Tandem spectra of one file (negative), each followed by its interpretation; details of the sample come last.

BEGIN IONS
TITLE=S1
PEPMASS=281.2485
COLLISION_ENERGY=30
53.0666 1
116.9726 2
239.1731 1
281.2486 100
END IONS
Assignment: Ion formula C18H33O2-; adduct and structure open. May be an in-source fragment. Retention time: 18.8 min.

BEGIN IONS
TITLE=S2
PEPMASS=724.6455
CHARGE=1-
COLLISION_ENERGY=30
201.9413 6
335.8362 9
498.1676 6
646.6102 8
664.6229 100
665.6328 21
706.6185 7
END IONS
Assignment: Tentatively the lipid Cer 42:1;O3 (C42H83NO4, [M+CH3COO]-). (p = 0.68). Retention time: 18.8 min.
Fragment ions: 664.6229: C42H82NO4- loss of C2H4O2

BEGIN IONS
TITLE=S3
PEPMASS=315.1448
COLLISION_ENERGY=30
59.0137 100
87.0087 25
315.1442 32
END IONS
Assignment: Ion formula probably C15H23O7-. (p = 0.68). Retention time: 18.8 min.
Fragment ions: 59.0137: C2H3O2- | 87.0087: C3H3O3- | 315.1442: C15H23O7- (precursor)

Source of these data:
Organism or sample type: Caenorhabditis elegans
Instrument: Thermo Orbitrap ID-X Tribrid
Preparation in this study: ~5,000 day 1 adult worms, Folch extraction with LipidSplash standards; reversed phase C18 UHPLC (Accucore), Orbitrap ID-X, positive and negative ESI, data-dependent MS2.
This injection: medium: NGM plates with OP50, 51 mM NaCl; method: negative mode lipidomics, C18; material: whole worms (day 1 adults); time: day 1 adult; genotype: osm-8(dr170) mutant
Data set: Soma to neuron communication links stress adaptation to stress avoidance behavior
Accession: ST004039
